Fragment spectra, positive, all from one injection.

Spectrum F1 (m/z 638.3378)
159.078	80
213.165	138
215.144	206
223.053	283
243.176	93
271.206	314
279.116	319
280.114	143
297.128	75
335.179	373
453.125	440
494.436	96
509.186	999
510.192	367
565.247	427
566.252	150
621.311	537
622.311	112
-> Ion formula probably C33H54NO7P2+. Confidence 0.59. Elutes at 9.7 min.
Annotated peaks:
- 621.311 C33H51O7P2+
- 565.247 C29H43O7P2+
- 509.186 C25H35O7P2+
- 453.125 C21H27O7P2+
- 335.179 C26H23+
- 297.128 C22H17O+
- 271.206 C19H27O+
- 243.176 C17H23O+
- 215.144 C15H19O+
Possible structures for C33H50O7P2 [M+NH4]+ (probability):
- CC(C)(C)c1ccc(OP2OCC3(CO2)COP(=O)(Oc2ccc(C(C)(C)C)cc2C(C)(C)C)OC3)c(C(C)(C)C)c1: 39%
- other: 61%

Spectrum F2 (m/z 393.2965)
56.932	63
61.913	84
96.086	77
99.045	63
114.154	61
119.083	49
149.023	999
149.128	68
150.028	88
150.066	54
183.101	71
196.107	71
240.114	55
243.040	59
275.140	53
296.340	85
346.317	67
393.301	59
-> Ion formula probably C22H42NaO4+. A better scan would help confirm this. Elutes at 9.8 min.

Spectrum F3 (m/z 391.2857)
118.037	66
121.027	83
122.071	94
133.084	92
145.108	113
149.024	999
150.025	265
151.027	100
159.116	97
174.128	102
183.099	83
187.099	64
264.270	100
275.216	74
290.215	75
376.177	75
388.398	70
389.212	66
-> Tentatively Dioctyl Phthalate, CCCCCCCCOC(=O)c1ccccc1C(=O)OCCCCCCCC or a related isomer (C24H38O4, [M+H]+). Class: Benzene and substituted derivatives. Confidence 0.52. Elutes at 9.8 min.
Annotated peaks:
- 183.099 C10H15O3+
- 159.116 C12H15+
- 149.024 C8H5O3+
- 121.027 C7H5O2+

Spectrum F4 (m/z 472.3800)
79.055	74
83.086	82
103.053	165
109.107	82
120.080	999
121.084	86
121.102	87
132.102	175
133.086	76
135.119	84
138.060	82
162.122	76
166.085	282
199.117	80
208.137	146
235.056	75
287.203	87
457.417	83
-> Ion formula probably C30H50NO3+. Confidence 0.81. Elutes at 9.9 min.
Annotated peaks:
- 166.085 C9H12NO2+
- 132.102 C6H14NO2+
- 120.080 C8H10N+
- 103.053 C8H7+
- 83.086 C6H11+
- 79.055 C6H7+

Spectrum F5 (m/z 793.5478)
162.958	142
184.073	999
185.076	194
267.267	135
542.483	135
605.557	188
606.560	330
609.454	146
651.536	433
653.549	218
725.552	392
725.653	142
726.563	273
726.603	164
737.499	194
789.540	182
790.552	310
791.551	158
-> Ion formula probably C44H78N2O8P+. Confidence 0.57. Elutes at 10.1 min.
Annotated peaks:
- 606.560 C42H72NO+
- 605.557 C38H73N2O3+
- 267.267 C18H35O+

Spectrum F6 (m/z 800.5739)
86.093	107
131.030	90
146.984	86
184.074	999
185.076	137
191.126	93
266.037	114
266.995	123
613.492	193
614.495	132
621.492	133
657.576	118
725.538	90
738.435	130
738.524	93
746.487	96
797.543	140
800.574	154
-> Ion formula probably C44H83NO9P+. A better scan would help confirm this. Confidence 0.68. Elutes at 10.1 min.
Annotated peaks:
- 613.492 C36H70O5P+
- 191.126 C9H19O4+
- 146.984 C4H4O4P+

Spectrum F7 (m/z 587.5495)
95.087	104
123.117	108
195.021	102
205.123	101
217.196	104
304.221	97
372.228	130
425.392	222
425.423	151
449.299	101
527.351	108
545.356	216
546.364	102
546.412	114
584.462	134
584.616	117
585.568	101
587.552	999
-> Composition C36H72N2NaO2+; not identified further. Another ion of the same compound would help confirm this. Elutes at 10.3 min.

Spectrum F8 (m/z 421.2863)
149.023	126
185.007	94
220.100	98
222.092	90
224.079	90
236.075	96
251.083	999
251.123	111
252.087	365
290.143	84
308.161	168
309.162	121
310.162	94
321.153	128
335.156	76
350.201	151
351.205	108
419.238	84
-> Ion formula probably C27H37N2O2+. A better scan would help confirm this. Elutes at 10.3 min.

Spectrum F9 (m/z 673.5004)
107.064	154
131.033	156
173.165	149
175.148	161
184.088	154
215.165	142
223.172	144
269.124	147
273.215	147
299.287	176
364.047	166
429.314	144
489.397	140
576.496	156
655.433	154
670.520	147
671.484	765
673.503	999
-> Ion formula probably C39H70NaO7+. Another ion of the same compound would help confirm this. Elutes at 10.3 min.

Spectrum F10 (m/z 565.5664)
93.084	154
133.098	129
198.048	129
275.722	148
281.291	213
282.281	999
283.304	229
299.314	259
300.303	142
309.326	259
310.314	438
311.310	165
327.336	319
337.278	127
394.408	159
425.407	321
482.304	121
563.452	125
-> Composition C36H73N2O2+; not identified further. A better scan would help confirm this. Some main peaks are unassigned, so the spectrum may be mixed. Elutes at 10.3 min.

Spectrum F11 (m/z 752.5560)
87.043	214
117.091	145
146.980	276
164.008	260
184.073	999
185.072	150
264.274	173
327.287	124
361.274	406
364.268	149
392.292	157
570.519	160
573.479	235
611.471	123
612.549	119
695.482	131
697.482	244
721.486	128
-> Ion formula probably C43H79NO7P+. Elutes at 10.3 min.
Annotated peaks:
- 361.274 C23H37O3+
- 327.287 C20H39O3+
- 117.091 C6H13O2+
- 87.043 C4H7O2+

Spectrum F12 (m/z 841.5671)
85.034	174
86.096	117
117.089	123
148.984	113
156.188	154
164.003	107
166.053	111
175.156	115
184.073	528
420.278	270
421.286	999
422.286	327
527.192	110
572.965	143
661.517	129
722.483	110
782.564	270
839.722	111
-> Possibly a dimer of the ion at 421.286. Low-mass fragments fit 86.096 C5H12N+. Elutes at 10.4 min.

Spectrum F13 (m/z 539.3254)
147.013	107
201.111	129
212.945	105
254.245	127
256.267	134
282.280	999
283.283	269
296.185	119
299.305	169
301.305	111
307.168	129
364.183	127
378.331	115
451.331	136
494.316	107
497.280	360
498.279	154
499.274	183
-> Ion formula probably C31H49NaO4P+. Another ion of the same compound would help confirm this. Some main peaks are unassigned, so the spectrum may be mixed. Elutes at 10.4 min.

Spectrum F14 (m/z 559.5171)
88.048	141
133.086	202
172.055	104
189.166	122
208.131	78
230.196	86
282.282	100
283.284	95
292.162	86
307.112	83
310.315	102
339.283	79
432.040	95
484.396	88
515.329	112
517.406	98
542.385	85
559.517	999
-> Ion formula probably C34H68N2NaO2+. Another ion of the same compound would help confirm this. Elutes at 10.4 min.

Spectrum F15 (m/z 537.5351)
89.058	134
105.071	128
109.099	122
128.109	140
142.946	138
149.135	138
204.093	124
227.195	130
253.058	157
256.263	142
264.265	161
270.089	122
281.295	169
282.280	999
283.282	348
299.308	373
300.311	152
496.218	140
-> Ion formula probably C34H69N2O2+. Elutes at 10.4 min.

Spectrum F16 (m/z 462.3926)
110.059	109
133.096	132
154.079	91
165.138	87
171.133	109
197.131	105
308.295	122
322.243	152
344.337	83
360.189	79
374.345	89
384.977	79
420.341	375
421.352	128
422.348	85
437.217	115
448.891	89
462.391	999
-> Composition C27H53NNaO3+; not identified further. Another ion of the same compound would help confirm this. Elutes at 10.5 min.

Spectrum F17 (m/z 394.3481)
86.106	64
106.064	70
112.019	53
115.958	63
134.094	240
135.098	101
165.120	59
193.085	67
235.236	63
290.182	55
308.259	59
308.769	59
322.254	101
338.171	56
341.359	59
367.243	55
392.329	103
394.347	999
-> Composition C28H44N+; not identified further. A better scan would help confirm this. Elutes at 10.6 min.

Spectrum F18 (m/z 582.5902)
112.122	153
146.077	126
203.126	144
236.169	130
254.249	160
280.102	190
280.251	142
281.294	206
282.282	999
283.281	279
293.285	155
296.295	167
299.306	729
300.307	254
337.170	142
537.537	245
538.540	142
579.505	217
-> Composition C36H76N3O2+; not identified further. Another ion of the same compound would help confirm this. Elutes at 10.6 min.

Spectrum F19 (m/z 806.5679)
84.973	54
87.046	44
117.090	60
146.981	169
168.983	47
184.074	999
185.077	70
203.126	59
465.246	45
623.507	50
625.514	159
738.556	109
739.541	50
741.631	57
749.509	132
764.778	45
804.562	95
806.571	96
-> C46H81NO8P+; most likely C46H80NO8P as [M+H]+. No structure assigned. Class: Glycerophospholipids. Confidence 0.81. Elutes at 10.8 min.
Annotated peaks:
- 806.571 C46H81NO8P+ precursor
- 749.509 C43H74O8P+
- 623.507 C41H67O4+
- 203.126 C10H19O4+
- 117.090 C6H13O2+

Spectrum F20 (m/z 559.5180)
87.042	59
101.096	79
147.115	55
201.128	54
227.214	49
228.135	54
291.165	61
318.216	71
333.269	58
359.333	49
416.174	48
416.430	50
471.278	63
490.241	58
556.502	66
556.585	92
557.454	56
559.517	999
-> Ion formula probably C34H68N2NaO2+. Another ion of the same compound would help confirm this. Elutes at 11.0 min.

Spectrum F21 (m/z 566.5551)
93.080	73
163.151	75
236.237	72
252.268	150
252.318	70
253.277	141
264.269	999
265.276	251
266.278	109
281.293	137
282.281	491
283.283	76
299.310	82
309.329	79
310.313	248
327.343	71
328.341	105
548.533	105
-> Tentatively the lipid Cer 36:1;O2 (C36H71NO3, [M+H]+). A better scan would help confirm this. Confidence 0.56. Elutes at 11.0 min.
Annotated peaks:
- 264.269 C18H34N+
- 252.268 C17H34N+
- 236.237 C16H30N+

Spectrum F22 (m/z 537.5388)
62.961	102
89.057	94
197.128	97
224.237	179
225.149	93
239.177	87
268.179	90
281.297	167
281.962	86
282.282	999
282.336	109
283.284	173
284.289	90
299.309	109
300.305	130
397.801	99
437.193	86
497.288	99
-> Ion formula probably C34H69N2O2+. A better scan would help confirm this. Elutes at 11.0 min.

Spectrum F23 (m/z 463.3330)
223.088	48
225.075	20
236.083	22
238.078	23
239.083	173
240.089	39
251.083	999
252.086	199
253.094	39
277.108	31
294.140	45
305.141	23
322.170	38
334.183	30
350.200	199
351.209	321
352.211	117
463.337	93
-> Tentatively 1,4-bis(octylamino)anthracene-9,10-dione, CCCCCCCCNc1ccc(NCCCCCCCC)c2c1C(=O)c1ccccc1C2=O or a related isomer (C30H42N2O2, [M+H]+). Class: Anthracenes. Confidence 0.52. Elutes at 11.2 min.
Annotated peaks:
- 251.083 C20H11+
Possible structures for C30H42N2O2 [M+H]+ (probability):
- 1,4-bis(octylamino)anthracene-9,10-dione, CCCCCCCCNc1ccc(NCCCCCCCC)c2c1C(=O)c1ccccc1C2=O: 26%
- 1,4-bis(2-ethylhexylamino)anthracene-9,10-dione, CCCCC(CC)CNc1ccc(NCC(CC)CCCC)c2c1C(=O)c1ccccc1C2=O: 26%
- other: 48%

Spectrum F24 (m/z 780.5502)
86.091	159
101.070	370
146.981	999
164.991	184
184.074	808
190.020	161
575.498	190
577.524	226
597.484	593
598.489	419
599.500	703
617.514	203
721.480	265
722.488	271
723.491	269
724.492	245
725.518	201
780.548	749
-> Ion formula probably C44H79NO8P+. Class: Glycerophospholipids. Confidence 0.74. Elutes at 11.2 min.
Annotated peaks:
- 780.548 C44H79NO8P+ precursor
- 724.492 C40H71NO8P+
- 723.491 C41H72O8P+
- 721.480 C41H70O8P+
- 599.500 C39H67O4+
- 598.489 C35H69NO4P+

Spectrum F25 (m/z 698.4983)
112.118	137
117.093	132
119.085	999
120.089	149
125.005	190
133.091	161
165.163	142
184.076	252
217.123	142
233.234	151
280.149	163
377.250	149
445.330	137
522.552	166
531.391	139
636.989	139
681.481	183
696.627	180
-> Low-mass fragments fit 165.163 C12H21+, 119.085 C9H11+. Elutes at 11.3 min.

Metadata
Organism listed for the study: Homo sapiens
Acquired on: maXis
Preparation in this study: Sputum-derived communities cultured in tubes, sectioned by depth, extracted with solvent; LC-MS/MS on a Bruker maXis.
Run details: material: sputum culture section; treatment: untreated
Title: 3D WinCF Tubes
